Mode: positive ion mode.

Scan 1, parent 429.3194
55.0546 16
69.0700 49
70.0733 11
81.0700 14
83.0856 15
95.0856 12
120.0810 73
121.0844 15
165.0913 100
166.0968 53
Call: Tentatively the lipid FA 18:2 amide of phenylalanine (C27H41NO3, [M+H]+). What was isolated is the M+1 isotope of that ion. Observed at 8.7 min.

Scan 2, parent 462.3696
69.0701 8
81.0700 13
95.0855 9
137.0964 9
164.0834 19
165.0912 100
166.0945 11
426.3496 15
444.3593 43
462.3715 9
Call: Losses from the precursor: H2O to 444.3593, 2 H2O to 426.3496. Candidate ion formulas, none certain: C27H48N3O3+, score 0.89; C25H53NO4P+, score 0.11. The first would be C27H47N3O3 as [M+H]+. Under C27H48N3O3+: assigned ions: 444.3593 C27H46N3O2+, 426.3496 C27H44N3O+, 165.0912 C10H13O2+, 137.0964 C9H13O+, 95.0855 C7H11+, 81.0700 C6H9+, 69.0701 C5H9+. Observed at 8.7 min.

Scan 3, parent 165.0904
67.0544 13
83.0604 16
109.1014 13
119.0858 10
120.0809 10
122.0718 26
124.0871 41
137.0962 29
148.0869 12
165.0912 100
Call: Losses from the precursor: CO to 137.0962, CH2O2 to 119.0858. Low-mass fragments fit 148.0869 C8H10N3+, 137.0962 C9H13O+, 124.0871 C6H10N3+, 120.0809 C8H10N+, 119.0858 C9H11+, 109.1014 C8H13+, 67.0544 C5H7+. Possible markers: 120.0809 (phenylalanine immonium). Observed at 8.7 min.

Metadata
Species: Mus musculus
MS platform: Q Exactive
Dataset: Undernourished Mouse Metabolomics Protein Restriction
